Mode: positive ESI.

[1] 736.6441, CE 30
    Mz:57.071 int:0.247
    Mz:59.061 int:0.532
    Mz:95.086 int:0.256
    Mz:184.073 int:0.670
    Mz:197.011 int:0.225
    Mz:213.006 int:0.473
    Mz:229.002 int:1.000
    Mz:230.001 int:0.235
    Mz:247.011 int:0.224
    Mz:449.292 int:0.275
Fragments with one fitting formula: 95.086 C7H11+. Retention time: 11.2 min.

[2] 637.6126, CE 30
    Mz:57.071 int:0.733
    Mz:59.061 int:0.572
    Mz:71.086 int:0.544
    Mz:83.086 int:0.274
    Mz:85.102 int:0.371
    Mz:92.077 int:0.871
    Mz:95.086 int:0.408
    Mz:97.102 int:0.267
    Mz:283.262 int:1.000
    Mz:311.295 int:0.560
Tentative composition C41H81O4+. Retention time: 11.3 min.

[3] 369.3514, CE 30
    Mz:71.086 int:0.378 annotation:C5H11+
    Mz:81.071 int:0.549 annotation:C6H9+
    Mz:95.086 int:0.716 annotation:C7H11+
    Mz:109.101 int:0.502 annotation:C8H13+
    Mz:123.117 int:0.382 annotation:C9H15+
    Mz:129.055 int:0.462
    Mz:135.117 int:0.590 annotation:C10H15+
    Mz:147.117 int:0.859 annotation:C11H15+
    Mz:161.132 int:0.690 annotation:C12H17+
    Mz:369.353 int:1.000 annotation:precursor
[M+H-2H2O]+ of C27H48O2; a weak lead is 5-beta-cholestan-3-beta,6-beta-diol, CC(C)CCCC(C)C1CCC2C3CC(O)C4CC(O)CCC4(C)C3CCC12C or something close to it. Likely class: Steroids and steroid derivatives. Confidence 0.66. Retention time: 11.4 min.

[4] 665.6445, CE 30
    Mz:57.071 int:1.000 annotation:C4H9+
    Mz:71.086 int:0.749 annotation:C5H11+
    Mz:83.086 int:0.656 annotation:C6H11+
    Mz:85.102 int:0.561 annotation:C6H13+
    Mz:92.079 int:0.562
    Mz:95.086 int:0.554 annotation:C7H11+
    Mz:97.102 int:0.520 annotation:C7H13+
    Mz:311.295 int:0.552 annotation:C20H39O2+
    Mz:313.274 int:0.484 annotation:C19H37O3+
    Mz:339.288 int:0.591
Tentative composition C43H85O4+. Confidence 0.54. Retention time: 11.5 min.

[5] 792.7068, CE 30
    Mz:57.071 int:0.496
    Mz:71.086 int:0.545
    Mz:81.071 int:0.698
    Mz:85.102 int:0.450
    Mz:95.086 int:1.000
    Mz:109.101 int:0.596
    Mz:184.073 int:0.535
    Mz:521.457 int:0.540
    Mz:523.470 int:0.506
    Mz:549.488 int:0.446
Fragments with one fitting formula: 109.101 C8H13+, 95.086 C7H11+, 85.102 C6H13+, 81.071 C6H9+, 71.086 C5H11+. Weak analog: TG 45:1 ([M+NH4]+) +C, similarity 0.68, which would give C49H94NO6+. Retention time: 11.6 min.

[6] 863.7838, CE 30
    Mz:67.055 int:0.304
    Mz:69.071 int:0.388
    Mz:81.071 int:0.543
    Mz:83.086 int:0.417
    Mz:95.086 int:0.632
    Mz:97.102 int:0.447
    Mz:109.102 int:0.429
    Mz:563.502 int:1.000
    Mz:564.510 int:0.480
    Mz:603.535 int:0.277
Fragments with one fitting formula: 109.102 C8H13+, 97.102 C7H13+, 95.086 C7H11+, 83.086 C6H11+, 81.071 C6H9+, 69.071 C5H9+, 67.055 C5H7+. Retention time: 11.8 min.

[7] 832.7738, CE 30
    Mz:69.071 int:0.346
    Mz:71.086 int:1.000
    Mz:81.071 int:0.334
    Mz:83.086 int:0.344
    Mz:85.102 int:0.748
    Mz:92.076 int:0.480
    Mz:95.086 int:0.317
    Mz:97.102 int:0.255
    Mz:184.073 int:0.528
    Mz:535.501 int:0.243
Fragments with one fitting formula: 97.102 C7H13+, 95.086 C7H11+, 85.102 C6H13+, 81.071 C6H9+. Retention time: 11.9 min.

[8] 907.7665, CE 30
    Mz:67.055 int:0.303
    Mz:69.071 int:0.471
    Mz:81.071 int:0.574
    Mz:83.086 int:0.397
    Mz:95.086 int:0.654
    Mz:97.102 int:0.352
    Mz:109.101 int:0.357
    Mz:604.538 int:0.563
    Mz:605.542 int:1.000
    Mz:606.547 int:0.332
Fragments with one fitting formula: 109.101 C8H13+, 97.102 C7H13+, 95.086 C7H11+, 83.086 C6H11+, 81.071 C6H9+, 69.071 C5H9+. Retention time: 11.9 min.

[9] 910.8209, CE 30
    Mz:69.071 int:0.258 annotation:C5H9+
    Mz:71.086 int:1.000 annotation:C5H11+
    Mz:81.071 int:0.215 annotation:C6H9+
    Mz:83.086 int:0.301 annotation:C6H11+
    Mz:85.102 int:0.831 annotation:C6H13+
    Mz:95.086 int:0.377 annotation:C7H11+
    Mz:97.101 int:0.236 annotation:C7H13+
    Mz:145.101 int:0.184 annotation:C11H13+
    Mz:195.090 int:0.185 annotation:C10H13NO3+•
    Mz:563.536 int:0.213
Tentative composition C59H108NO5+. Another ion of the same compound would help confirm this. Confidence 0.80. Retention time: 11.9 min.

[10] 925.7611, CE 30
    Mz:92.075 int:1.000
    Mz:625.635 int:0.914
Ion formula C57H106KO6+; adduct and structure open. Another ion of the same compound would help confirm this. Some main peaks are unassigned, so the spectrum may be mixed. Retention time: 12.0 min.

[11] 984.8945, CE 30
    Mz:69.071 int:0.359 annotation:C5H9+
    Mz:81.071 int:0.612 annotation:C6H9+
    Mz:83.086 int:0.391 annotation:C6H11+
    Mz:95.086 int:1.000 annotation:C7H11+
    Mz:109.101 int:0.465 annotation:C8H13+
    Mz:121.014 int:0.366 annotation:C3H5O5+
    Mz:216.783 int:0.355
    Mz:249.734 int:0.405
    Mz:533.008 int:0.397
    Mz:686.619 int:0.737
Tentative composition C63H118NO6+. Retention time: 12.1 min.

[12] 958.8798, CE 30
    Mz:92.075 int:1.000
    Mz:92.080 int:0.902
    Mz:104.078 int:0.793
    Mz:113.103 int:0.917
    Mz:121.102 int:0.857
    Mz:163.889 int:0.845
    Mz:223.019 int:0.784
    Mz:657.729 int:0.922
Tentative composition C61H116NO6+. Some main peaks are unassigned, so the spectrum may be mixed. Retention time: 12.2 min.

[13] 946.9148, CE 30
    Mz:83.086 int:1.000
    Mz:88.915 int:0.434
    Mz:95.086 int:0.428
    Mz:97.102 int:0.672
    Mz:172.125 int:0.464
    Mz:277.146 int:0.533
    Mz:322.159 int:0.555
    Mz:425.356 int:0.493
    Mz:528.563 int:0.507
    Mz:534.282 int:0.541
C61H120NO5+; most likely C61H116O5 as [M+NH4]+. No structure assigned. Retention time: 12.5 min.

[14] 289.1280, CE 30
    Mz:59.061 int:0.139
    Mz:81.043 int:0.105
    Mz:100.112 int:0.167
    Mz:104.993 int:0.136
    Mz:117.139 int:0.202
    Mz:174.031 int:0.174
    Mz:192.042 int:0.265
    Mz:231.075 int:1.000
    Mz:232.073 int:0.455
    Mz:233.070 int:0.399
Fragments with one fitting formula: 100.112 C6H14N+. Retention time: 13.4 min.

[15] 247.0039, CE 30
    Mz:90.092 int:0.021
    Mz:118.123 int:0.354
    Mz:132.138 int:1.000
Unassigned. The spectrum may be mixed. Retention time: 13.5 min.

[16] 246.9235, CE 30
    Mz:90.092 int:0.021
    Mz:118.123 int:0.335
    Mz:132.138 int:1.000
Not annotated. Retention time: 13.5 min.

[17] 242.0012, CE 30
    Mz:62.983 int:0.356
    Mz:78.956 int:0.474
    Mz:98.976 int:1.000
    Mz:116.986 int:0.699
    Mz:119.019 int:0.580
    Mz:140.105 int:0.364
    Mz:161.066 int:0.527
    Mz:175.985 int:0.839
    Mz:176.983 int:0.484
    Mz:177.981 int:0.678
Reads as inorganic or metal-containing ion. Confidence 0.65. The spectrum may be mixed. Retention time: 13.5 min.

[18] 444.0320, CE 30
    Mz:57.908 int:0.084
    Mz:59.061 int:0.132 annotation:C2H7N2+
    Mz:69.877 int:0.095
    Mz:92.078 int:0.120
    Mz:128.954 int:0.133
    Mz:152.057 int:1.000
    Mz:175.002 int:0.097
    Mz:315.257 int:0.111
    Mz:325.753 int:0.134
    Mz:419.233 int:0.102
Tentatively Guanosine diphosphate, Nc1nc(=O)c2ncn(C3OC(COP(=O)(O)OP(=O)(O)O)C(O)C3O)c2[nH]1 (C10H15N5O11P2, [M+H]+). Confidence 0.60. Retention time: 13.7 min.
Structure candidates for C10H15N5O11P2 [M+H]+, most likely first: Guanosine diphosphate, Nc1nc(=O)c2ncn(C3OC(COP(=O)(O)OP(=O)(O)O)C(O)C3O)c2[nH]1 0.60; not listed 0.40

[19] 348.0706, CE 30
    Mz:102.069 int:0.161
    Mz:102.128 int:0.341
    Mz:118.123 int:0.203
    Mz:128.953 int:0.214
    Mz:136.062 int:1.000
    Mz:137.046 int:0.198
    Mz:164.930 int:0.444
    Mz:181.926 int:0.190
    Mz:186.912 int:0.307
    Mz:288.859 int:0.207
Fragments with one fitting formula: 136.062 C5H6N5+, 118.123 C6H16NO+, 102.128 C6H16N+. Commonly read as 136.062 (protonated adenine), though other structures fit. Retention time: 13.7 min.

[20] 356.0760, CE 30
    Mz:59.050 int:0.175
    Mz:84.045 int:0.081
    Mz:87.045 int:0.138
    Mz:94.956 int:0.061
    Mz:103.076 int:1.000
Tentative formulas, best first: C18H14NO7+ 0.74. The first would be C18H13NO7 as [M+H]+. If C18H14NO7+: main product ions: 87.045 C4H7O2+, 84.045 C4H6NO+. The spectrum may be mixed. Retention time: 13.9 min.

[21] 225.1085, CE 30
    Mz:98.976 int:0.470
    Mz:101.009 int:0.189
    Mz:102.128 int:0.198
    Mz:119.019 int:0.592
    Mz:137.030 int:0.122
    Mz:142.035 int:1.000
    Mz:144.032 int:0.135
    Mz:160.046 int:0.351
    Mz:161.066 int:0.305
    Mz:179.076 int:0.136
Unassigned. The spectrum may be mixed. Retention time: 15.0 min.

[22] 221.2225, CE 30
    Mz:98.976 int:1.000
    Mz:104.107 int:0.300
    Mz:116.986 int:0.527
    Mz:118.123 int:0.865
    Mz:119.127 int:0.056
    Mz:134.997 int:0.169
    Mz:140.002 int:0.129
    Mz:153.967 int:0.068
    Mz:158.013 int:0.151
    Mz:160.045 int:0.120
Fragments with one fitting formula: 118.123 C6H16NO+, 104.107 C5H14NO+. Commonly read as 104.107 (choline), though other structures fit. Retention time: 15.0 min.

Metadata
Species: Homo sapiens
Instrument: Thermo Q Exactive Orbitrap
Study design: Untargeted lipidomics of three human cell types (THP1, K562 and mobilized peripheral blood CD34+ cells) at baseline, focusing on phospholipids relevant to endosomal antiviral immunity. The design compares cell types, each with three replicates, in both ionisation polarities.
Material: cultured cells
Genotype: IFITM3 overexpression
Strain: THP1
Sample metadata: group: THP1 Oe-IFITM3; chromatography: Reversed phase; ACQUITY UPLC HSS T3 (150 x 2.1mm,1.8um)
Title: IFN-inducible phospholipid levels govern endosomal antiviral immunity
